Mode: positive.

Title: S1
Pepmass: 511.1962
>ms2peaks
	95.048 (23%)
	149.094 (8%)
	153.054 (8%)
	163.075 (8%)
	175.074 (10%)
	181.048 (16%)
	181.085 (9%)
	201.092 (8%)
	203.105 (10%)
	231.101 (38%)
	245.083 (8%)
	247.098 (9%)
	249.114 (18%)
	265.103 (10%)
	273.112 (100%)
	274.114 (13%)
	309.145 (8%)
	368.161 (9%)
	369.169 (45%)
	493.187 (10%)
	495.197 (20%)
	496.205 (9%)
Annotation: Ion formula probably C28H31O9+. This scan alone may not settle the call. Retention 3.6 min.
Assigned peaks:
- 493.187: C28H29O8+ (loss of H2O)
- 369.169: C22H25O5+ (loss of C6H6O4)
- 273.112: C16H17O4+
- 231.101: C14H15O3+
- 203.105: C13H15O2+
- 181.085: C10H13O3+
- 181.048: C9H9O4+
- 175.074: C11H11O2+
- 163.075: C10H11O2+
- 153.054: C8H9O3+
- 95.048: C6H7O+
Structure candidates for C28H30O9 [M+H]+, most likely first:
- Physalin B, CC12C(=O)C=CCC1=CCC1C2CCC2(O)C(=O)OC3(C)C4CC5(C)C(COC16OC23C5C6=O)C(=O)O4 (23%)
- CCCCCc1cc2cc(O)cc(Oc3c(O)cc(O)c4c3CC3(CCCC(C)O3)OC4=O)c2c(=O)o1 (3%)
- something else (74%)

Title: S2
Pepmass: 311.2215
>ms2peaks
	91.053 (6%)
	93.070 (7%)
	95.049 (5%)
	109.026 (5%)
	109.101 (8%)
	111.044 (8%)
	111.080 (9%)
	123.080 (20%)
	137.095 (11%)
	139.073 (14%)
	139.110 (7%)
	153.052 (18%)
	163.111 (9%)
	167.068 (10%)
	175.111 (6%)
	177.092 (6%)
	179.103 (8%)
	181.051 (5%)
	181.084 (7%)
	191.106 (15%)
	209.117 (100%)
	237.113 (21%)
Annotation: Ion formula probably C18H31O4+. Retention 4.3 min.
Assigned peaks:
- 209.117: C12H17O3+ (loss of C6H14O)
- 181.084: C10H13O3+ (loss of C8H18O)
- 167.068: C9H11O3+ (loss of C9H20O)
- 163.111: C11H15O+ (loss of C7H16O3)
- 139.110: C9H15O+ (loss of C9H16O3)
- 137.095: C9H13O+ (loss of C9H18O3)
- 111.080: C7H11O+
- 111.044: C6H7O2+
- 109.101: C8H13+
- 95.049: C6H7O+
- 93.070: C7H9+
- 91.053: C7H7+

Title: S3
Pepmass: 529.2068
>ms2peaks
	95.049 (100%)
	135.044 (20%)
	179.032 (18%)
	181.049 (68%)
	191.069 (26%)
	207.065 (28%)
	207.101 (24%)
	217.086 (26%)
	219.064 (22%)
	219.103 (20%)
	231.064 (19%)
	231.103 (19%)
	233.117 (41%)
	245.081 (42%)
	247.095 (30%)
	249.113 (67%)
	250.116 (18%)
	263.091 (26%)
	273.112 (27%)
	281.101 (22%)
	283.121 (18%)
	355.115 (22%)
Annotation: C28H33O10+; most likely C28H32O10 as [M+H]+. No structure assigned. Retention 3.8 min.
Assigned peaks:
- 355.115: C20H19O6+ (loss of C8H14O4)
- 281.101: C14H17O6+
- 273.112: C16H17O4+
- 263.091: C14H15O5+
- 249.113: C14H17O4+
- 247.095: C14H15O4+
- 245.081: C14H13O4+
- 233.117: C14H17O3+
- 231.103: C14H15O3+
- 231.064: C13H11O4+
- 219.064: C12H11O4+
- 217.086: C13H13O3+
- 207.101: C12H15O3+
- 207.065: C11H11O4+
- 191.069: C11H11O3+
- 181.049: C9H9O4+
- 179.032: C9H7O4+
- 135.044: C8H7O2+
- 95.049: C6H7O+

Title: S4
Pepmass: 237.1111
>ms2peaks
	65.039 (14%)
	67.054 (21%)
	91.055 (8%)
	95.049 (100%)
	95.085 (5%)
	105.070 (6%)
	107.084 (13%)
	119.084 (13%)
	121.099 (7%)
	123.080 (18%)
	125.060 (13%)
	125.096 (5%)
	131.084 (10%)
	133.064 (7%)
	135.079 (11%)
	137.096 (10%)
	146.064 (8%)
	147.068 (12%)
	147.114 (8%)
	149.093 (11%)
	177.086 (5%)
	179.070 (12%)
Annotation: Ion formula probably C13H17O4+. Retention 3.4 min.
Assigned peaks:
- 179.070: C10H11O3+ (loss of C3H6O)
- 137.096: C9H13O+ (loss of C4H4O3)
- 135.079: C9H11O+ (loss of C4H6O3)
- 133.064: C9H9O+ (loss of C4H8O3)
- 131.084: C10H11+ (loss of C3H6O4)
- 125.096: C8H13O+ (loss of C5H4O3)
- 125.060: C7H9O2+ (loss of C6H8O2)
- 119.084: C9H11+ (loss of C4H6O4)
- 107.084: C8H11+ (loss of C5H6O4)
- 105.070: C8H9+ (loss of C5H8O4)
- 95.085: C7H11+ (loss of C6H6O4)
- 95.049: C6H7O+ (loss of C7H10O3)
- 91.055: C7H7+ (loss of C6H10O4)
- 67.054: C5H7+ (loss of C8H10O4)
- 65.039: C5H5+ (loss of C8H12O4)

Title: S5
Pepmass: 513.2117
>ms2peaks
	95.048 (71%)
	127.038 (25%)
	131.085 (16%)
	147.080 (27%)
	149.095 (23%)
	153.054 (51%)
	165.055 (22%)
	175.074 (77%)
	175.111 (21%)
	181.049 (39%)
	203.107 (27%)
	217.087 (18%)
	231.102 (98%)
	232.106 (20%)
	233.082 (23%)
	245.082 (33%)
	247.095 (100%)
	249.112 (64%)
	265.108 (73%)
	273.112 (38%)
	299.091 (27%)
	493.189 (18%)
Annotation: Ion formula probably C28H33O9+. Retention 3.5 min.
Assigned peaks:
- 299.091: C17H15O5+
- 273.112: C16H17O4+
- 265.108: C14H17O5+
- 249.112: C14H17O4+
- 247.095: C14H15O4+
- 231.102: C14H15O3+
- 203.107: C13H15O2+
- 181.049: C9H9O4+
- 175.111: C12H15O+
- 175.074: C11H11O2+
- 165.055: C9H9O3+
- 153.054: C8H9O3+
- 149.095: C10H13O+
- 147.080: C10H11O+
- 131.085: C10H11+
- 127.038: C6H7O3+
- 95.048: C6H7O+

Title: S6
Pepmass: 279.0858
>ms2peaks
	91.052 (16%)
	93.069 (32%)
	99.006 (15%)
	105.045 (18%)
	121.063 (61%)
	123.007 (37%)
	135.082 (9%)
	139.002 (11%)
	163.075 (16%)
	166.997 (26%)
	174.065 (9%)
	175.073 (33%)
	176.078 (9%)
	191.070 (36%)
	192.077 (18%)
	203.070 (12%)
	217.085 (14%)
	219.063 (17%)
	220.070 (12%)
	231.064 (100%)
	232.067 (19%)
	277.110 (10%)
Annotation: C14H15O6+; most likely C14H14O6 as [M+H]+. No structure assigned. Retention 3.6 min.
Assigned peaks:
- 231.064: C13H11O4+ (loss of CH4O2)
- 219.063: C12H11O4+ (loss of C2H4O2)
- 217.085: C13H13O3+ (loss of CH2O3)
- 203.070: C12H11O3+ (loss of C2H4O3)
- 192.077: C11H12O3+•
- 191.070: C11H11O3+ (loss of C3H4O3)
- 175.073: C11H11O2+ (loss of C3H4O4)
- 163.075: C10H11O2+ (loss of C4H4O4)
- 121.063: C8H9O+ (loss of C6H6O5)
- 93.069: C7H9+ (loss of C7H6O6)

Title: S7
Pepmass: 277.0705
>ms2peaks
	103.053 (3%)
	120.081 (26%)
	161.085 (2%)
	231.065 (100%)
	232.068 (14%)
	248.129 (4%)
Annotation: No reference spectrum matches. No formula scored well. Precursor loses CH2O2 to 231.065. Retention 2.7 min.

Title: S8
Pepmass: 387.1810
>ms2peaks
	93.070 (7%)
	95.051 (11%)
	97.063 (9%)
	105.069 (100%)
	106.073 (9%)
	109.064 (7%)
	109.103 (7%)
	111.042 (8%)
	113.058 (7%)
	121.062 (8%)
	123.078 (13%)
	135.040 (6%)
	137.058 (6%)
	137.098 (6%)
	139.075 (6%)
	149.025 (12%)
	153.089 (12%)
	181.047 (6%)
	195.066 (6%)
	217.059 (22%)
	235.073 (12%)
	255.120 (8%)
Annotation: C22H27O6+; most likely C22H26O6 as [M+H]+. No structure assigned. Retention 4.3 min.
Assigned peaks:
- 255.120: C13H19O5+ (loss of C9H8O)
- 153.089: C9H13O2+
- 139.075: C8H11O2+
- 109.064: C7H9O+
- 105.069: C8H9+
- 97.063: C6H9O+
- 93.070: C7H9+
Structure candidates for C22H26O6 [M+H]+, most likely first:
- Cc1ccc(C2OC3COC(c4ccc(C)cc4)OC3C(C(O)CO)O2)cc1 (43%)
- Cc1cccc(C2OC3COC(c4cccc(C)c4)OC3C(C(O)CO)O2)c1 (8%)
- Cc1ccc(C2OC3COC(c4ccccc4C)OC3C(C(O)CO)O2)cc1 (5%)
- something else (44%)

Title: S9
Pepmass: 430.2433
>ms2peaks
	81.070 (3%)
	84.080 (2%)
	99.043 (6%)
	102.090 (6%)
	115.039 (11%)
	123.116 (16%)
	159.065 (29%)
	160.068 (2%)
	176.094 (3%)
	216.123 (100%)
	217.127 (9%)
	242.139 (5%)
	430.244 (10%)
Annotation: [M+H]+ of C21H35NO8, probably COC(=O)CCC(=O)OCCN1C(C)(C)CC(OC(=O)CCC(=O)OC)CC1(C)C. Retention 3.0 min.
Assigned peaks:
- 430.244: C21H36NO8+ precursor
- 242.139: C12H20NO4+ (loss of C9H16O4)
- 216.123: C10H18NO4+
- 159.065: C7H11O4+ from *CCOC(=O)CCC(=O)OC
- 123.116: C9H15+
- 115.039: C5H7O3+ from *C(=O)CCC(=O)OC
- 102.090: C5H12NO+
- 99.043: C5H7O2+
Structure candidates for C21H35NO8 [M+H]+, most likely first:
- COC(=O)CCC(=O)OCCN1C(C)(C)CC(OC(=O)CCC(=O)OC)CC1(C)C (78%)
- something else (22%)

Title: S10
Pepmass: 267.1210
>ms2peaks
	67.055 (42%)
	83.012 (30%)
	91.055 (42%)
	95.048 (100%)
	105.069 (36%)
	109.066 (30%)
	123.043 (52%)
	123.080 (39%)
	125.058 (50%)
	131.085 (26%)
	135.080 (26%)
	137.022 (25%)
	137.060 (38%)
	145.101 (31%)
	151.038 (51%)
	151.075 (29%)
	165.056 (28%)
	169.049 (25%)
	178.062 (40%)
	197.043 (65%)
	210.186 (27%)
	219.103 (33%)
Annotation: Ion formula probably C14H19O5+. This scan alone may not settle the call. Retention 3.3 min.
Assigned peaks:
- 197.043: C9H9O5+ (loss of C5H10)
- 178.062: C10H10O3+•
- 169.049: C8H9O4+ (loss of C6H10O)
- 151.075: C9H11O2+ (loss of C5H8O3)
- 151.038: C8H7O3+ (loss of C6H12O2)
- 145.101: C11H13+ (loss of C3H6O5)
- 137.022: C7H5O3+ (loss of C7H14O2)
- 135.080: C9H11O+ (loss of C5H8O4)
- 131.085: C10H11+ (loss of C4H8O5)
- 105.069: C8H9+ (loss of C6H10O5)
- 95.048: C6H7O+ (loss of C8H12O4)
- 91.055: C7H7+ (loss of C7H12O5)
- 83.012: C4H3O2+ (loss of C10H16O3)
- 67.055: C5H7+

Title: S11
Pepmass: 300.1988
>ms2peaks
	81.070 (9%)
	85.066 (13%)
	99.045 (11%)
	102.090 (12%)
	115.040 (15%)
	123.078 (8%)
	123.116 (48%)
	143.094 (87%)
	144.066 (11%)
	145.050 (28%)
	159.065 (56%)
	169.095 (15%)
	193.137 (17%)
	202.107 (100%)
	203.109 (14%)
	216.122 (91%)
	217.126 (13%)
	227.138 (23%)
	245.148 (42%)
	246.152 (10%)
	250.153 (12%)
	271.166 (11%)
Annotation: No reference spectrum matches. No formula scored well. By mass alone: 123.116 C9H15+, 99.045 C5H7O2+, 81.070 C6H9+. Retention 2.6 min.

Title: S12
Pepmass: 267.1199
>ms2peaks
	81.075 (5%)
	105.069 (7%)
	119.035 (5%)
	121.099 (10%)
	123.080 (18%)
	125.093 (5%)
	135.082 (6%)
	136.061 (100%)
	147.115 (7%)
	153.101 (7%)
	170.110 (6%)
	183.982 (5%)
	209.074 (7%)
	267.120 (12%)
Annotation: C10H15N6O3+; most likely C10H14N6O3 as [M+H]+. No structure assigned. Retention 0.4 min.
Assigned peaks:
- 267.120: C10H15N6O3+ precursor
- 136.061: C5H6N5+ (loss of C5H9NO3)
- 119.035: C5H3N4+ (loss of C5H12N2O3)
Structure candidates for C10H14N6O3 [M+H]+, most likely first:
- 2-(aminomethyl)-5-(6-aminopurin-9-yl)oxolane-3,4-diol, NCC1OC(n2cnc3c(N)ncnc32)C(O)C1O (9%)
- 2'-Amino-2'-deoxyadenosine, Nc1ncnc2c1ncn2C1OC(CO)C(O)C1N (6%)
- something else (85%)

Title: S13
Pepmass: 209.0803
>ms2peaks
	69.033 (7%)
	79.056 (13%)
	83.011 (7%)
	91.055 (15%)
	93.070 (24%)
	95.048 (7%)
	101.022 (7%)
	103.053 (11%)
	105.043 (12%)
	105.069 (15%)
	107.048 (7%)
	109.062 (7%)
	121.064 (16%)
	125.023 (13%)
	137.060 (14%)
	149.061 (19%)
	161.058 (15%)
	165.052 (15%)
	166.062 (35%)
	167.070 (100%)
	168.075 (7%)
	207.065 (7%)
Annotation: C11H13O4+; most likely C11H12O4 as [M+H]+. No structure assigned. Retention 2.8 min.
Assigned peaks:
- 167.070: C9H11O3+ (loss of C2H2O)
- 166.062: C9H10O3+•
- 161.058: C10H9O2+ (loss of CH4O2)
- 125.023: C6H5O3+ (loss of C5H8O)
- 121.064: C8H9O+ (loss of C3H4O3)
- 107.048: C7H7O+ (loss of C4H6O3)
- 105.069: C8H9+ (loss of C3H4O4)
- 101.022: C4H5O3+ (loss of C7H8O)
- 93.070: C7H9+ (loss of C4H4O4)
- 91.055: C7H7+ (loss of C4H6O4)
- 69.033: C4H5O+ (loss of C7H8O3)
Structure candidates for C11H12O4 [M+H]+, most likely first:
- CC(=O)CC=Cc1cc(O)c(C)c(=O)o1 (in silico) (13%)
- Saturnispol H, Cc1c(O)cc(C=CC=CCO)oc1=O (10%)
- something else (77%)

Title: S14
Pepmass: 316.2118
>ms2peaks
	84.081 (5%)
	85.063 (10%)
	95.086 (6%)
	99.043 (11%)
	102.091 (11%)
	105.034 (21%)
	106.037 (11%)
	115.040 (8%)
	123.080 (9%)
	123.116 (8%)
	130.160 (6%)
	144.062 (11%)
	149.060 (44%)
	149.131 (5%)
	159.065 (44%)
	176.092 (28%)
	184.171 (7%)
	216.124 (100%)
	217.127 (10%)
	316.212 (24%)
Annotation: Tentatively COC(=O)CCC(=O)OCCN1C(C)(C)CC(O)CC1(C)C or a related isomer (C16H29NO5, [M+H]+). Retention 1.5 min.
Assigned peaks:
- 316.212: C16H30NO5+ precursor
- 216.124: C10H18NO4+ (loss of C6H12O)
- 176.092: C7H14NO4+ (loss of C9H16O)
- 159.065: C7H11O4+ (loss of C9H19NO)
- 149.060: C9H9O2+ (loss of C7H21NO3)
- 123.116: C9H15+ (loss of C7H15NO5)
- 115.040: C5H7O3+
- 105.034: C7H5O+
- 102.091: C5H12NO+
- 99.043: C5H7O2+
- 95.086: C7H11+
- 84.081: C5H10N+
Structure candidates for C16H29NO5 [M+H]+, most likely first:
- COC(=O)CCC(=O)OCCN1C(C)(C)CC(O)CC1(C)C (41%)
- C=C(CC(=O)OC)OOCCN1C(C)(C)CC(O)CC1(C)C (7%)
- COC(=O)CCC(=O)OCCN1C(C)(C)CCC(O)C1(C)C (5%)
- something else (47%)

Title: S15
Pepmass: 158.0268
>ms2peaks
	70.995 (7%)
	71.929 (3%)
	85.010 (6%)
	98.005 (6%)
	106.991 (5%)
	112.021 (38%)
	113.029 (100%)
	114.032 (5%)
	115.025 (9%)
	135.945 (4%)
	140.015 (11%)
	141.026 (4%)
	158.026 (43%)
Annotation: [M+H]+ of C6H7NO2S, probably Cc1ncsc1CC(=O)O. Retention 0.6 min.
Assigned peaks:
- 158.026: C6H8NO2S+ precursor
- 112.021: C5H6NS+ (loss of CH2O2)
- 98.005: C4H4NS+ from *c1scnc1C
- 85.010: C4H5S+ (loss of C2H3NO2)
- 70.995: C3H3S+ (loss of C3H5NO2)
Structure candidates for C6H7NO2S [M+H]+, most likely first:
- Cc1ncsc1CC(=O)O (74%)
- something else (26%)

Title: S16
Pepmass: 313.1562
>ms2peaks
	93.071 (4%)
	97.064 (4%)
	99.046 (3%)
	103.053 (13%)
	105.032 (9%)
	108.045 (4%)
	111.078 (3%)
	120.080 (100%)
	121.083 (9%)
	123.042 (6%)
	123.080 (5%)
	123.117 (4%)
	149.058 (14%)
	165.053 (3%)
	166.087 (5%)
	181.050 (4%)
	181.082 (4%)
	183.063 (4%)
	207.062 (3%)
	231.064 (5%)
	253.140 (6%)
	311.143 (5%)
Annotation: Tentatively Phe-Phe, NC(Cc1ccccc1)C(=O)NC(Cc1ccccc1)C(=O)O or a related isomer (C18H20N2O3, [M+H]+). Retention 2.8 min.
Assigned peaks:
- 166.087: C9H12NO2+ (loss of C9H9NO)
- 149.058: C9H9O2+ (loss of C9H12N2O)
- 123.117: C9H15+ (loss of C9H6N2O3)
- 120.080: C8H10N+ (loss of C10H11NO3)
- 105.032: C7H5O+
- 103.053: C8H7+
Structure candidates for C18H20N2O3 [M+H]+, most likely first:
- Phe-Phe, NC(Cc1ccccc1)C(=O)NC(Cc1ccccc1)C(=O)O (60%)
- NC(Cc1ccccc1)C(=O)NCCOC(=O)c1ccccc1 (in silico) (4%)
- something else (36%)

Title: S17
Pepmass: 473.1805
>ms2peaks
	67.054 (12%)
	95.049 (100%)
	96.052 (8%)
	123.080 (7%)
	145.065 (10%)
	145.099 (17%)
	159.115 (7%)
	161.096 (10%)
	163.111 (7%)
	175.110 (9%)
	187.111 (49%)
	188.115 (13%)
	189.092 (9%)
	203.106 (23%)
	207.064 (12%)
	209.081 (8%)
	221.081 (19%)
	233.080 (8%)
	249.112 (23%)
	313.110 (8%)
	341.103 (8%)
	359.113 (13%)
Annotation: Ion formula probably C25H29O9+. Retention 4.0 min.
Assigned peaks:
- 359.113: C19H19O7+ (loss of C6H10O2)
- 341.103: C19H17O6+ (loss of C6H12O3)
- 249.112: C14H17O4+
- 233.080: C13H13O4+
- 221.081: C12H13O4+
- 209.081: C11H13O4+
- 207.064: C11H11O4+
- 203.106: C13H15O2+
- 187.111: C13H15O+
- 175.110: C12H15O+
- 163.111: C11H15O+
- 161.096: C11H13O+
- 159.115: C12H15+
- 145.065: C10H9O+
- 95.049: C6H7O+
- 67.054: C5H7+

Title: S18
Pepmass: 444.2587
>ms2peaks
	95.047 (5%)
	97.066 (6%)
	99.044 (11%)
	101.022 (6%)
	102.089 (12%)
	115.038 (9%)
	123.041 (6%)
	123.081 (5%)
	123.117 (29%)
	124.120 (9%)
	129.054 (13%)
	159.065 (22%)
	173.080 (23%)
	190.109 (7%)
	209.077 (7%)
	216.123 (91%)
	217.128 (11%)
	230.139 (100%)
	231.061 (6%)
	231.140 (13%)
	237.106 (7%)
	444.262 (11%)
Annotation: Ion formula probably C22H38NO8+. Retention 3.2 min.
Assigned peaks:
- 444.262: C22H38NO8+ precursor
- 230.139: C11H20NO4+
- 216.123: C10H18NO4+
- 173.080: C8H13O4+
- 159.065: C7H11O4+
- 129.054: C6H9O3+
- 123.117: C9H15+
- 115.038: C5H7O3+
- 101.022: C4H5O3+
- 99.044: C5H7O2+
Structure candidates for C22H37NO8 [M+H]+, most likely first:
- CCOC(=O)CCC(=O)OCCN1C(C)(C)CC(OC(=O)CCC(=O)OC)CC1(C)C (in silico) (12%)
- something else (88%)

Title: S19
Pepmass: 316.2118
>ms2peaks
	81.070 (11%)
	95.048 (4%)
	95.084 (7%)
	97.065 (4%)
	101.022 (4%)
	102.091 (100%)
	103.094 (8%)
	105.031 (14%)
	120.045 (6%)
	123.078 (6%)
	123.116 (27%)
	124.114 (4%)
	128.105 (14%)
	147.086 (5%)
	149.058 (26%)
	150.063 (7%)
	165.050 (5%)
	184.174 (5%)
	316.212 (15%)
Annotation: C16H30NO5+; most likely C16H29NO5 as [M+H]+. No structure assigned. This scan alone may not settle the call. Retention 2.2 min.
Assigned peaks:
- 316.212: C16H30NO5+ precursor
- 123.116: C9H15+ (loss of C7H15NO5)
- 102.091: C5H12NO+
- 101.022: C4H5O3+
- 97.065: C6H9O+
- 95.084: C7H11+
- 95.048: C6H7O+
- 81.070: C6H9+
Structure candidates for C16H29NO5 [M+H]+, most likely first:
- COC(=O)CCC(=O)OCCN1C(C)(C)CC(O)CC1(C)C (9%)
- CC1(C)CC(OC(=O)CCCC(=O)O)CC(C)(C)N1CCO (in silico) (3%)
- something else (88%)

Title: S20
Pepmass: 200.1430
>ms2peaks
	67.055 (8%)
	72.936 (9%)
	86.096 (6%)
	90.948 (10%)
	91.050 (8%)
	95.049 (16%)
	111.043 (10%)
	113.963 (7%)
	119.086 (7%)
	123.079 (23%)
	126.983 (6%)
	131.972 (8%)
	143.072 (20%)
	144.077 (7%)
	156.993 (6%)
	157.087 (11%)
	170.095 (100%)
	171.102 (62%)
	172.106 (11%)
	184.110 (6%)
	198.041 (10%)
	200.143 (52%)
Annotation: C14H18N+; most likely C14H17N as [M+H]+. No structure assigned. Retention 3.1 min.

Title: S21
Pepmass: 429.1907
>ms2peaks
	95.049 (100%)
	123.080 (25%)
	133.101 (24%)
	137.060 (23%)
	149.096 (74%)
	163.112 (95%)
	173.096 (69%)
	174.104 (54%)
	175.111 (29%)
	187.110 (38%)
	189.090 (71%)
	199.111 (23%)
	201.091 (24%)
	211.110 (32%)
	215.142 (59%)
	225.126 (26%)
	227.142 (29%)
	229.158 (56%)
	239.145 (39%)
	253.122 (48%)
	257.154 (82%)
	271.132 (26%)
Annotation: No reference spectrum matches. Tentative formulas, best first: C24H29O7+ (95% of fragment height). Under C24H29O7+: main product ions: 271.132 C17H19O3+, 257.154 C17H21O2+, 253.122 C17H17O2+, 229.158 C16H21O+, 227.142 C16H19O+, 225.126 C16H17O+, 215.142 C15H19O+, 211.110 C15H15O+, 201.091 C13H13O2+, 199.111 C14H15O+, 189.090 C12H13O2+, 187.110 C13H15O+, 175.111 C12H15O+, 173.096 C12H13O+, 163.112 C11H15O+, 149.096 C10H13O+, 133.101 C10H13+, 95.049 C6H7O+. Retention 4.3 min.

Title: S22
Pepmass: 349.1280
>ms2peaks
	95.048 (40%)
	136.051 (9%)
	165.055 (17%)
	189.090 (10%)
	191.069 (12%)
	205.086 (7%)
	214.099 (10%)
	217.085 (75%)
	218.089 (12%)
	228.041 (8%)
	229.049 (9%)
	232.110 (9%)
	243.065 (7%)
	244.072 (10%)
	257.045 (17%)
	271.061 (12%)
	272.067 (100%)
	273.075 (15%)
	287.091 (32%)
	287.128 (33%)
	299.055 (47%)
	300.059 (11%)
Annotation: Ion formula probably C18H21O7+. Retention 4.0 min.
Assigned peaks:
- 287.128: C17H19O4+ (loss of CH2O3)
- 287.091: C16H15O5+ (loss of C2H6O2)
- 273.075: C15H13O5+ (loss of C3H8O2)
- 272.067: C15H12O5+•
- 271.061: C15H11O5+ (loss of C3H10O2)
- 243.065: C14H11O4+ (loss of C4H10O3)
- 229.049: C13H9O4+ (loss of C5H12O3)
- 217.085: C13H13O3+ (loss of C5H8O4)
- 214.099: C14H14O2+•
- 205.086: C12H13O3+ (loss of C6H8O4)
- 191.069: C11H11O3+ (loss of C7H10O4)
- 189.090: C12H13O2+ (loss of C6H8O5)
- 165.055: C9H9O3+ (loss of C9H12O4)
- 95.048: C6H7O+

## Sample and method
Organism: Paraphoma fimeti
MS platform: impact HD
Preparation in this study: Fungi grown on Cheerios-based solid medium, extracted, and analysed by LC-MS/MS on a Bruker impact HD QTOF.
Study design: Diverse fungal isolates were grown on a Cheerios-based medium and their extracts profiled by LC-MS/MS for GNPS molecular networking. Runs include fungal samples, medium controls, blanks and pooled QC.
Sample metadata: medium: Cheerios-based medium; material: fungal culture extract
Study: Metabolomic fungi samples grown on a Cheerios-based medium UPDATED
Keywords: Metabolomic, fungi, Microbes, Cheerios
Accession: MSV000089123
